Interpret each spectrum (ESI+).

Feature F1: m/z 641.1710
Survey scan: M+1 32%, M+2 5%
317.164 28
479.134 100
Best ion formula, uncertain: C28H33O17+. RT 36.9 min. Energy setting: 35.
Chance of each structure for C28H33O17 [M]+: Petunidin 3,5-O-diglucoside, COc1cc(-c2[o+]c3cc(O)cc(OC4OC(CO)C(O)C(O)C4O)c3cc2OC2OC(CO)C(O)C(O)C2O)cc(O)c1O 16%; not listed 84%
Peaks: m/z 479.134 C26H23O9+

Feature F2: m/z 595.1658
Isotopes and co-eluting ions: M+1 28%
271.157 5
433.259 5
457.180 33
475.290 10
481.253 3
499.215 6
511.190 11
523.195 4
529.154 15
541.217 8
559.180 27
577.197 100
Best ion formula, uncertain: C27H31O15+. A better scan would help confirm this. Much of the strong signal is not assigned to this ion. RT 37.1 min. Energy setting: 35.

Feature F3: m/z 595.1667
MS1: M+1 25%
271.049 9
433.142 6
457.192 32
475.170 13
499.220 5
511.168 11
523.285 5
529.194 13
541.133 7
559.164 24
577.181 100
Best ion formula, uncertain: C27H31O15+. A better scan would help confirm this. Much of the strong signal is not assigned to this ion. RT 37.1 min. Energy setting: 35.

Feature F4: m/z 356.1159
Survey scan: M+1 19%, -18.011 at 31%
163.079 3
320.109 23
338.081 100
Tentative formulas, best first: C16H22NO6S+, score 0.59. RT 37.4 min. Energy setting: 35.

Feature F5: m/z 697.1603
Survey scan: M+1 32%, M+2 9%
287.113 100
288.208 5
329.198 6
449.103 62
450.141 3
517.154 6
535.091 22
Tentative formulas, best first: C24H34N4O18P+, score 0.11. RT 37.4 min. Energy setting: 35.

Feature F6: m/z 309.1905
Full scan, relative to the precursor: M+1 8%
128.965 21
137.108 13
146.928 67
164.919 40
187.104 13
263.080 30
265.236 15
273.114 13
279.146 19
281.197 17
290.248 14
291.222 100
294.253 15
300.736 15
Losses from the precursor: CO to 281.197. RT 37.8 min. Energy setting: 35.

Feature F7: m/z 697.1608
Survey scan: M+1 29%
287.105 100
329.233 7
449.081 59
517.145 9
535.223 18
Tentative formulas, best first: C22H39N2O19P2+, score 0.36. RT 37.9 min. Energy setting: 35.

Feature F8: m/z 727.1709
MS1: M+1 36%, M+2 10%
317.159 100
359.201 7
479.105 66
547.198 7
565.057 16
Tentative formulas, best first: C25H36N4O19P+, score 0.15. RT 37.9 min. Energy setting: 35.

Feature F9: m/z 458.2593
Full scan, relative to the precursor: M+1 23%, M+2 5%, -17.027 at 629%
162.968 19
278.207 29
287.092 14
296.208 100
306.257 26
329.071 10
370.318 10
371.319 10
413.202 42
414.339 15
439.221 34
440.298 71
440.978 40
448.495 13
Losses from the precursor: C2H7N to 413.202, C6H10O5 to 296.208. RT 38.4 min. Energy setting: 35.

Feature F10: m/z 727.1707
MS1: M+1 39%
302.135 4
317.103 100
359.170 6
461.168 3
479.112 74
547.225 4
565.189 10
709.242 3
Tentative formulas, best first: C23H41N2O20P2+, score 0.10. RT 38.6 min. Energy setting: 35.

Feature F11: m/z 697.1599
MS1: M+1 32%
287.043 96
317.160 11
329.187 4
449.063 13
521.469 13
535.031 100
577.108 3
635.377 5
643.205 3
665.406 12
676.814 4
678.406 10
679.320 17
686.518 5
Tentative formulas, best first: C24H34N4O18P+, score 0.09. RT 38.8 min. Energy setting: 35.

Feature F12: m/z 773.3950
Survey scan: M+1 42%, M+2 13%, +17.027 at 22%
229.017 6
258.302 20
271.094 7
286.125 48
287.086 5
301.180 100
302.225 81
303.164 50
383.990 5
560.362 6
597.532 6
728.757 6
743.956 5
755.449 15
Best ion formula, uncertain: C38H61O16+. RT 38.9 min. Energy setting: 35.
Peaks: m/z 301.180 C19H25O3+; m/z 302.225 C20H30O2+•

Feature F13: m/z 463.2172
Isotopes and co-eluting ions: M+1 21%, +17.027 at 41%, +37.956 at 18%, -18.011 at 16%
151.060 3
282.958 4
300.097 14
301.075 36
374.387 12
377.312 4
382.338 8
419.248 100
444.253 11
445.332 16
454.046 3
No annotation. RT 39.0 min. Energy setting: 35.

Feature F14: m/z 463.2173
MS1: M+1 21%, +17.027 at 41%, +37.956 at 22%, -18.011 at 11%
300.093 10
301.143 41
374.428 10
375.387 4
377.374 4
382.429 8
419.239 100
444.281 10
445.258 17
Unknown. RT 39.0 min. Energy setting: 35.

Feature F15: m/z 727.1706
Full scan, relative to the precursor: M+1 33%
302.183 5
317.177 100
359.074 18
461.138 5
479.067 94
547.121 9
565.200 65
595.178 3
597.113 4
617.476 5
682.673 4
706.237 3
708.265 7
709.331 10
Tentative formulas, best first: C25H36N4O19P+, score 0.12. RT 39.1 min. Energy setting: 35.

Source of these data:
Listed for the study as a whole: Petroselinum crispum, blank sample
MS platform: LTQ-FT (Thermo Fisher Scientific)
Sample metadata: tissue: shoot; organism: Petroselinum crispum; treatment: cultivation shelf grown; cultivar: Paramount
Data set: LC-MS analysis of parsley
Accession: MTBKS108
